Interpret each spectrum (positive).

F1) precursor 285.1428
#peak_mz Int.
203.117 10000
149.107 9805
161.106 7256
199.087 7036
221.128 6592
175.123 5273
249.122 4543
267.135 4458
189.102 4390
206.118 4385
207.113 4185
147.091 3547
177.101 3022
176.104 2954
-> Ion C13H21N2O5+, likely [M+H]+ of C13H20N2O5; structure open. RT 1.4 min.
Assigned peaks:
- 267.135 = C13H19N2O4+ loss of H2O
- 249.122 = C13H17N2O3+ loss of 2 H2O
- 221.128 = C12H17N2O2+ loss of CH2O2 + H2O
- 207.113 = C11H15N2O2+ loss of C2H6O3
- 206.118 = C12H16NO2+ loss of CH5NO3
- 203.117 = C12H15N2O+ loss of CH6O4
- 199.087 = C12H11N2O+ loss of CH10O4
- 189.102 = C11H13N2O+ loss of C2H8O4
- 177.101 = C10H13N2O+
- 175.123 = C11H15N2+
- 161.106 = C10H13N2+

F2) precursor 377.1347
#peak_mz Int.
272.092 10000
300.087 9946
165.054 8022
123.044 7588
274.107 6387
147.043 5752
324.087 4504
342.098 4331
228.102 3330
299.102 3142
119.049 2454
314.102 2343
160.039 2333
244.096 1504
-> Ion formula probably C18H21N2O7+. RT 2.2 min.
Assigned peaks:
- 342.098 = C18H16NO6+ loss of H2O + NH3
- 324.087 = C18H14NO5+ loss of 2 H2O + NH3
- 314.102 = C17H16NO5+ loss of CH5NO2
- 300.087 = C16H14NO5+ loss of C2H7NO2
- 299.102 = C16H15N2O4+ loss of C2H6O3
- 274.107 = C15H16NO4+
- 272.092 = C15H14NO4+
- 244.096 = C14H14NO3+
- 228.102 = C14H14NO2+
- 165.054 = C9H9O3+
- 160.039 = C9H6NO2+
- 147.043 = C9H7O2+
- 123.044 = C7H7O2+
- 119.049 = C8H7O+

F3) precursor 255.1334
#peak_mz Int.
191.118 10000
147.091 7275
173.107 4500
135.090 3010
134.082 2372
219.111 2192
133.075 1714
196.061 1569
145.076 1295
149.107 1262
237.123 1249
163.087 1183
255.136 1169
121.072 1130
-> Ion C12H19N2O4+, likely [M+H]+ of C12H18N2O4; structure open. RT 1.8 min.
Assigned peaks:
- 255.136 = C12H19N2O4+ precursor
- 237.123 = C12H17N2O3+ loss of H2O
- 219.111 = C12H15N2O2+ loss of 2 H2O
- 196.061 = C9H10NO4+ loss of C3H9N
- 191.118 = C11H15N2O+ loss of CH2O2 + H2O
- 173.107 = C11H13N2+ loss of CH6O4
- 163.087 = C9H11N2O+ loss of C3H8O3
- 145.076 = C9H9N2+
- 133.075 = C8H9N2+

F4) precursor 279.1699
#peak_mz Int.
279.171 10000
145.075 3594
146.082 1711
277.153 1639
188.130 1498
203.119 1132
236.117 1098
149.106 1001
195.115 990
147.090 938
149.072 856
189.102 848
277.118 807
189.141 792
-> Tentative formulas, best first: C15H23N2O3+ 0.49. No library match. RT 1.7 min.

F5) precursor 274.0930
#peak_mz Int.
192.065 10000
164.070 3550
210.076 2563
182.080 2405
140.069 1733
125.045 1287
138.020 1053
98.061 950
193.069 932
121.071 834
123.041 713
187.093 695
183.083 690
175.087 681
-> Ion formula probably C11H16NO7+. This scan alone may not settle the call. RT 2.0 min.
Assigned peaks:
- 210.076 = C10H12NO4+ loss of CH2O2 + H2O
- 192.065 = C10H10NO3+ loss of CH6O4
- 182.080 = C9H12NO3+ loss of C2H4O4
- 164.070 = C9H10NO2+
- 140.069 = C7H10NO2+
- 125.045 = C3H9O5+
- 98.061 = C5H8NO+

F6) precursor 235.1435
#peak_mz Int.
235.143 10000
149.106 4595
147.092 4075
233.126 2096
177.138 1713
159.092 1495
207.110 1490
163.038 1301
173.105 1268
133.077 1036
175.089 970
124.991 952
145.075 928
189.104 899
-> Ion formula probably C13H19N2O2+. RT 2.2 min.
Assigned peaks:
- 235.143 = C13H19N2O2+ precursor
- 177.138 = C11H17N2+ loss of C2H2O2
- 159.092 = C10H11N2+ loss of C3H8O2
- 145.075 = C9H9N2+ loss of C4H10O2
- 133.077 = C8H9N2+

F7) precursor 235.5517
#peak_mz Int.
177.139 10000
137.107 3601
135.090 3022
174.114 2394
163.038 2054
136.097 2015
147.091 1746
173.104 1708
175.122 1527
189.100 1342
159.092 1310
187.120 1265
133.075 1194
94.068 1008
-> Formula: undetermined. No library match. RT 2.2 min.

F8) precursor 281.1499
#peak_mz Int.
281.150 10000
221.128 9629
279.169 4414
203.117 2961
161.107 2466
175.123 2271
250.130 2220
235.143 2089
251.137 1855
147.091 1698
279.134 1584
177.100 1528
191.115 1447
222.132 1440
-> Ion formula probably C14H21N2O4+. RT 1.6 min.
Assigned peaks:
- 281.150 = C14H21N2O4+ precursor
- 251.137 = C13H19N2O3+ loss of CH2O
- 235.143 = C13H19N2O2+ loss of CH2O2
- 221.128 = C12H17N2O2+ loss of C2H4O2
- 203.117 = C12H15N2O+ loss of C2H6O3
- 177.100 = C10H13N2O+
- 175.123 = C11H15N2+
- 161.107 = C10H13N2+

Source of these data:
Sample origin: Solanum tuberosum
MS platform: maXis
Preparation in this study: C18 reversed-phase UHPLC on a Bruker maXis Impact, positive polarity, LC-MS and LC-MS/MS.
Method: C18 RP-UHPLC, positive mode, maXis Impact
Study: Food potato 2018
